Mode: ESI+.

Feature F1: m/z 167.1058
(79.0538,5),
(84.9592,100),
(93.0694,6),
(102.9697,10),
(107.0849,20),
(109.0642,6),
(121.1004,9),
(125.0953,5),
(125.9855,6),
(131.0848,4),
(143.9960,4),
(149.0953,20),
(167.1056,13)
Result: Ion C10H15O2+, likely [M+H]+ of C10H14O2; structure open. Some main peaks are unassigned, so the spectrum may be mixed. RT 4.7 min.

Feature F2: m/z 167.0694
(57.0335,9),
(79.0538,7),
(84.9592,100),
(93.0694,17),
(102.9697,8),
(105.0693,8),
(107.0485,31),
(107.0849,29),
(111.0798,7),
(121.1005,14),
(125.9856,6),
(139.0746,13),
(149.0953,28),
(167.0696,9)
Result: Ion C9H11O3+, likely [M+H]+ of C9H10O3; structure open. Some main peaks are unassigned, so the spectrum may be mixed. RT 4.8 min.

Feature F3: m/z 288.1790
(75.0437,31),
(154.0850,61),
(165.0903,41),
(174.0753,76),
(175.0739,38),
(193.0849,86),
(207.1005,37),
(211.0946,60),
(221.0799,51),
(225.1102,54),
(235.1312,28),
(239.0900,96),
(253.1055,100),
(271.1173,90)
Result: Best ion formula, uncertain: C14H26NO5+. (p = 0.56). RT 4.7 min.
Peak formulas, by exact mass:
75.0437 = C3H7O2+
154.0850 = C8H12NO2+ (C6H14O3 lost)
174.0753 = C7H12NO4+ (C7H14O lost)
175.0739 = C11H11O2+ (C3H15NO3 lost)
193.0849 = C11H13O3+ (C3H13NO2 lost)
207.1005 = C12H15O3+ (C2H11NO2 lost)
211.0946 = C11H15O4+ (C3H11NO lost)
225.1102 = C12H17O4+ (C2H9NO lost)
235.1312 = C14H19O3+ (2 H2O + NH3 lost)

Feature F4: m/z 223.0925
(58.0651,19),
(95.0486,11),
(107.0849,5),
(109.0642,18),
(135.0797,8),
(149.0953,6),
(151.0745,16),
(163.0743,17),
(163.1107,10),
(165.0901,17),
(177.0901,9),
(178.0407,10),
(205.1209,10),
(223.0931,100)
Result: Ion C10H16NaO4+, likely [M+Na]+ of C10H16O4; structure open. (p = 0.78). RT 4.7 min.
Peak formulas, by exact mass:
95.0486 = C6H7O+ (C4H9NaO3 lost)
107.0849 = C8H11+ (C2H5NaO4 lost)
109.0642 = C7H9O+ (C3H7NaO3 lost)
135.0797 = C9H11O+ (CH5NaO3 lost)
149.0953 = C10H13O+ (H3NaO3 lost)
151.0745 = C9H11O2+ (CH5NaO2 lost)
163.0743 = C10H11O2+ (H5NaO2 lost)
165.0901 = C10H13O2+ (H3NaO2 lost)
223.0931 = C10H16NaO4+ precursor

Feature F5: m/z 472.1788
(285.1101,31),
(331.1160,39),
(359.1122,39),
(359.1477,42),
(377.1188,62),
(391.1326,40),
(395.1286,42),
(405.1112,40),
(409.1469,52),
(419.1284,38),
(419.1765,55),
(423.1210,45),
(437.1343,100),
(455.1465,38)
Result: Composition C21H30NO11+; not identified further. RT 4.7 min.

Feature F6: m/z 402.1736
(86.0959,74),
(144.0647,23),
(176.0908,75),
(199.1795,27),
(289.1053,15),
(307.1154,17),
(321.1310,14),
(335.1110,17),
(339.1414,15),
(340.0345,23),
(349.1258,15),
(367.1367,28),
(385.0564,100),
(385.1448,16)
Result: Composition C18H28NO9+; not identified further. (p = 0.98). RT 4.8 min.
Peak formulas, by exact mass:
176.0908 = C7H14NO4+
289.1053 = C16H17O5+ (C2H11NO4 lost)
307.1154 = C16H19O6+ (C2H9NO3 lost)
321.1310 = C17H21O6+ (CH7NO3 lost)
335.1110 = C17H19O7+ (CH9NO2 lost)
339.1414 = C17H23O7+ (CH5NO2 lost)
349.1258 = C18H21O7+ (2 H2O + NH3 lost)
367.1367 = C18H23O8+ (H2O + NH3 lost)

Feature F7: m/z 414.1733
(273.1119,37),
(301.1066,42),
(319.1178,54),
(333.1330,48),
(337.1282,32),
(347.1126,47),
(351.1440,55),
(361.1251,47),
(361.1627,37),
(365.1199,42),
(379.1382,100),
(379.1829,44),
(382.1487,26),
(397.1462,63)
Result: Composition C19H28NO9+; not identified further. RT 4.8 min.

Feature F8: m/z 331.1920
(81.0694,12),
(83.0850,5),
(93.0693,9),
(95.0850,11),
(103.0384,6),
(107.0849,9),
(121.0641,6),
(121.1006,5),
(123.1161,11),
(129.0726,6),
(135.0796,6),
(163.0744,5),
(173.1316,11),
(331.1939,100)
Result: Candidate ion formulas, none certain: C17H31O4S+ (score 0.55, explains 100%). Top candidate: [M+H]+ of C17H30O4S. Assuming C17H31O4S+: main product ions: 173.1316 C13H17+, 163.0744 C10H11O2+, 135.0796 C9H11O+, 129.0726 C7H13S+, 123.1161 C9H15+, 121.1006 C9H13+, 121.0641 C8H9O+, 107.0849 C8H11+, 103.0384 C4H7O3+, 95.0850 C7H11+, 93.0693 C7H9+, 83.0850 C6H11+, 81.0694 C6H9+. RT 4.8 min.

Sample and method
Listed for the study as a whole: environmental samples, Synechococcus
Instrument: Q Exactive Plus
Study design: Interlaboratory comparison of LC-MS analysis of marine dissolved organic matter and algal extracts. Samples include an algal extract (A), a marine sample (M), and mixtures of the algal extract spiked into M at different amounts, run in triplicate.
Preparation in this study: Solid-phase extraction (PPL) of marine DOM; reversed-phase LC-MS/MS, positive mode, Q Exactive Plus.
Method: positive mode MS2, Q Exactive Plus
Material: marine dissolved organic matter mixed with algal extract
Study: DOM Inter-Laboratory-LCMS-2021-Lab030
